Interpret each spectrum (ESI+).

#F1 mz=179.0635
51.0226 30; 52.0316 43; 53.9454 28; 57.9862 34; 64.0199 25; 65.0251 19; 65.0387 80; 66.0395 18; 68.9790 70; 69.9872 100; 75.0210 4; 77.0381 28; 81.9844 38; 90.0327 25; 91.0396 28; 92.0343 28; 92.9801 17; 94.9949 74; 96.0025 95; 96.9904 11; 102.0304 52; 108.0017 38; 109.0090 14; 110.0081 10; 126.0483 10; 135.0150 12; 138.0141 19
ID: [M+H]+ of C9H10N2S; best candidate, uncertain: N,N-dimethyl-1,3-benzothiazol-2-amine, CN(C)c1nc2ccccc2s1. Confidence 0.59. It comes off at 1.3 min.
Peak formulas, by exact mass: 51.0226 C4H3+ | 64.0199 CH6NS+ | 65.0387 C5H5+ | 68.9790 C3HS+ | 77.0381 C6H5+ | 90.0327 C6H4N+ | 94.9949 C5H3S+ | 109.0090 C6H5S+
Ranked candidates for C9H10N2S [M+H]+: N,N-dimethyl-1,3-benzothiazol-2-amine, CN(C)c1nc2ccccc2s1: 0.59 | something else: 0.41

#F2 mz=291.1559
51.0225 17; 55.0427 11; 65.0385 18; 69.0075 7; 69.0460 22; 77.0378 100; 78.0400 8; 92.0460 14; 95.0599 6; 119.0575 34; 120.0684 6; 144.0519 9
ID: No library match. Tentative formulas, best first: C13H19N6O2+ 0.08. Low-mass fragments fit 69.0460 C3H5N2+, 69.0075 C2HN2O+, 65.0385 C5H5+. It comes off at 1.0 min.

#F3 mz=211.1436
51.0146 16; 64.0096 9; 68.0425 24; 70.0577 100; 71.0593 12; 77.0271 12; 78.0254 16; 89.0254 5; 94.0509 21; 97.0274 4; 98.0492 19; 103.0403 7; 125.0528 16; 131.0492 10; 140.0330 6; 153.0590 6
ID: Composition C11H19N2O2+; not identified further. A better scan would help confirm this. Some main peaks are unassigned, so the spectrum may be mixed. It comes off at 1.2 min.

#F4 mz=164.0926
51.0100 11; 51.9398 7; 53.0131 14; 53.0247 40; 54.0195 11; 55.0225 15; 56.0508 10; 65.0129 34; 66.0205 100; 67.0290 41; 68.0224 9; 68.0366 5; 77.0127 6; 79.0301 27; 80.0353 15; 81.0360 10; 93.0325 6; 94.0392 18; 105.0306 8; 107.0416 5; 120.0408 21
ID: [M+H]+ of C7H9N5, probably 6-dimethylaminopurine, CN(C)c1ncnc2nc[nH]c12. Confidence 0.85. It comes off at 0.5 min.
Peak formulas, by exact mass: 53.0131 C2HN2+ | 56.0508 C3H6N+ | 65.0129 C3HN2+ | 67.0290 C3H3N2+ | 77.0127 C4HN2+ | 79.0301 C4H3N2+ | 94.0392 C4H4N3+
Ranked candidates for C7H9N5 [M+H]+: 6-dimethylaminopurine, CN(C)c1ncnc2nc[nH]c12: 0.85 | something else: 0.15

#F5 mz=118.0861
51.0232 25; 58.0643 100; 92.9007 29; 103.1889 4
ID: Composition C5H12NO2+; not identified further. Confidence 0.98. It comes off at 0.7 min.
Peak formulas, by exact mass: 51.0232 C4H3+ | 58.0643 C3H8N+

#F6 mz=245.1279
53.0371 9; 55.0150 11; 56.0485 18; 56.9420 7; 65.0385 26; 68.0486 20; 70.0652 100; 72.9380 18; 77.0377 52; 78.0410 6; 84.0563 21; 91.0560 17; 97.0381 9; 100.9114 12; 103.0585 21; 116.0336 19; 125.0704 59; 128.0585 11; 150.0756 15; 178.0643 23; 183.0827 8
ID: C14H17N2O2+; most likely C14H16N2O2 as [M+H]+. No structure assigned. Confidence 0.76. It comes off at 1.3 min.
Peak formulas, by exact mass: 53.0371 C4H5+ | 56.0485 C3H6N+ | 65.0385 C5H5+ | 68.0486 C4H6N+ | 70.0652 C4H8N+ | 77.0377 C6H5+ | 97.0381 C4H5N2O+ | 125.0704 C6H9N2O+ | 178.0643 C13H8N+

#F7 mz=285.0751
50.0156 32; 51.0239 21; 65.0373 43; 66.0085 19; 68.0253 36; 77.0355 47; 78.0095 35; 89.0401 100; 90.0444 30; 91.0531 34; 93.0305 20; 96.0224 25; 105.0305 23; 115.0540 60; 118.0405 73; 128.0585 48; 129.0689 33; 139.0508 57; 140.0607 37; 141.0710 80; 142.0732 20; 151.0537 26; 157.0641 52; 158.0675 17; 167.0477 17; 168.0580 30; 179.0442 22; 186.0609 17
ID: C16H13O5+; most likely C16H12O5 as [M+H]+. No structure assigned. Confidence 0.96. It comes off at 1.5 min.
Peak formulas, by exact mass: 51.0239 C4H3+ | 65.0373 C5H5+ | 91.0531 C7H7+ | 115.0540 C9H7+ | 129.0689 C10H9+ | 141.0710 C11H9+ | 151.0537 C12H7+ | 157.0641 C11H9O+ | 167.0477 C12H7O+
Ranked candidates for C16H12O5 [M+H]+: Glycitein, COc1cc2c(=O)c(-c3ccc(O)cc3)coc2cc1O: 0.26 | something else: 0.74

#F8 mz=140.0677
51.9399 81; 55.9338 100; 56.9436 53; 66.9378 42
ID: Composition C5H11NNaO2+; not identified further. Another ion of the same compound would help confirm this. Some main peaks are unassigned, so the spectrum may be mixed. It comes off at 0.5 min.

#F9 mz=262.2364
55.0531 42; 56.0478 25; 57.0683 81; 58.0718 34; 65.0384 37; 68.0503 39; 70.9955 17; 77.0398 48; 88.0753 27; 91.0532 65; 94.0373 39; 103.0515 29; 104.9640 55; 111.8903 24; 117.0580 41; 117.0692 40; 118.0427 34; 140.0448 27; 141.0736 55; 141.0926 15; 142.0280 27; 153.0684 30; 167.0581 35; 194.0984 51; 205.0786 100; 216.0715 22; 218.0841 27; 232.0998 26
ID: Composition C14H32NO3+; not identified further. A better scan would help confirm this. Some main peaks are unassigned, so the spectrum may be mixed. It comes off at 1.4 min.

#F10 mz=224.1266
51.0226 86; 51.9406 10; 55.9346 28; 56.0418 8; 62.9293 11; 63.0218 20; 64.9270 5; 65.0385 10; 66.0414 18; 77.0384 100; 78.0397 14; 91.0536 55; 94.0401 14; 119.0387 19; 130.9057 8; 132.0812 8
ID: Composition C12H18NO3+; not identified further. A better scan would help confirm this. Confidence 0.96. It comes off at 0.5 min.
Peak formulas, by exact mass: 51.0226 C4H3+ | 63.0218 C5H3+ | 65.0385 C5H5+ | 77.0384 C6H5+ | 91.0536 C7H7+ | 132.0812 C9H10N+

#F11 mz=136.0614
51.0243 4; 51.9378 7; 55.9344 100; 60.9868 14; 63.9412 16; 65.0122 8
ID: Tentative composition C5H6N5+. Some main peaks are unassigned, so the spectrum may be mixed. It comes off at 0.6 min.

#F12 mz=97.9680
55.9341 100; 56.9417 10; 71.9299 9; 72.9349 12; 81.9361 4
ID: Likely inorganic or metal-containing ion. Confidence 0.80. It comes off at 0.4 min.

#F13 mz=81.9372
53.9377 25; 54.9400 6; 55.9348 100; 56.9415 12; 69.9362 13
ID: Likely inorganic or metal-containing ion. Confidence 0.80. It comes off at 0.7 min.

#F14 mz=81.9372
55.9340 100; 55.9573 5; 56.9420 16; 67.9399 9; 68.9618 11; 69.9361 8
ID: Likely inorganic or metal-containing ion. Confidence 0.80. It comes off at 0.3 min.

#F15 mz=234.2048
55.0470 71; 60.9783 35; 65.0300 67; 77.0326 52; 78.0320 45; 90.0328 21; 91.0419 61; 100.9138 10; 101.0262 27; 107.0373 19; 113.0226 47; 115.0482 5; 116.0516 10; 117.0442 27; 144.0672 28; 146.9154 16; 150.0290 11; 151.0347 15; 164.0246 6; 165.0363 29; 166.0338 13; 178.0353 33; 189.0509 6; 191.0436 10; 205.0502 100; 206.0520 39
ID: Tentative composition C12H28NO3+. A better scan would help confirm this. Some main peaks are unassigned, so the spectrum may be mixed. It comes off at 1.4 min.

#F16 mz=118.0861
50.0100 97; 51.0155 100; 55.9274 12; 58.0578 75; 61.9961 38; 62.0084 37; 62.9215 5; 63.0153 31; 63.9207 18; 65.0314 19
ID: Composition C5H12NO2+; not identified further. A better scan would help confirm this. Some main peaks are unassigned, so the spectrum may be mixed. It comes off at 1.2 min.

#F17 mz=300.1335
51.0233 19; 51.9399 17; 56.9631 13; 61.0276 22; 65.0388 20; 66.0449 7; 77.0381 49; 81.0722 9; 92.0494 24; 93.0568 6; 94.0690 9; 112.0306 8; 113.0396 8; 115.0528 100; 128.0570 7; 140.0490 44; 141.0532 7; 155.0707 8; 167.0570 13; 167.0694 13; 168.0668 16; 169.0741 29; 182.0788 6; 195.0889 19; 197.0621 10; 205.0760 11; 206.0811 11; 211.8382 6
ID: C16H18N3O3+; most likely C16H17N3O3 as [M+H]+. No structure assigned. A better scan would help confirm this. Confidence 0.73. It comes off at 0.9 min.
Peak formulas, by exact mass: 51.0233 C4H3+ | 61.0276 C2H5O2+ | 65.0388 C5H5+ | 77.0381 C6H5+ | 92.0494 C6H6N+ | 113.0396 C9H5+ | 115.0528 C9H7+ | 140.0490 C10H6N+ | 155.0707 C8H11O3+ | 167.0694 C9H11O3+ | 169.0741 C11H9N2+ | 182.0788 C9H12NO3+ | 205.0760 C14H9N2+ | 206.0811 C11H12NO3+

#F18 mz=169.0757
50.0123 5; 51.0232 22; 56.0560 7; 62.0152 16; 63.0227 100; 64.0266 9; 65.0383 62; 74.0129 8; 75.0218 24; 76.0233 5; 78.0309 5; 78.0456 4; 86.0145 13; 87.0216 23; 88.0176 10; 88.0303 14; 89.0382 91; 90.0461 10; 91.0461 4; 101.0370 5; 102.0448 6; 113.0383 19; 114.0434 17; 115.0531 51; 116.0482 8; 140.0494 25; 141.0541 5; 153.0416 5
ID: [M+H]+ of C11H8N2; best candidate, uncertain: Norharman, c1ccc2c(c1)[nH]c1cnccc12. Confidence 0.53. It comes off at 1.0 min.
Peak formulas, by exact mass: 51.0232 C4H3+ | 63.0227 C5H3+ | 65.0383 C5H5+ | 89.0382 C7H5+ | 101.0370 C8H5+ | 113.0383 C9H5+ | 115.0531 C9H7+ | 116.0482 C8H6N+ | 140.0494 C10H6N+
Ranked candidates for C11H8N2 [M+H]+: Norharman, c1ccc2c(c1)[nH]c1cnccc12: 0.53 | C1=Cc2c[nH]c3cccc(c23)C=N1: 0.04 | something else: 0.43

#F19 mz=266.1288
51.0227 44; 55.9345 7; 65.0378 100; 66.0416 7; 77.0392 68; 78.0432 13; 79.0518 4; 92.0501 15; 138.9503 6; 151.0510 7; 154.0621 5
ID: C16H16N3O+; most likely C16H15N3O as [M+H]+. No structure assigned. Confidence 0.73. It comes off at 1.2 min.
Peak formulas, by exact mass: 51.0227 C4H3+ | 65.0378 C5H5+ | 77.0392 C6H5+ | 92.0501 C6H6N+

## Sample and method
Source: Antarctic bacteria
MS platform: Agilent QTOF
Sample: medium: ES
Title: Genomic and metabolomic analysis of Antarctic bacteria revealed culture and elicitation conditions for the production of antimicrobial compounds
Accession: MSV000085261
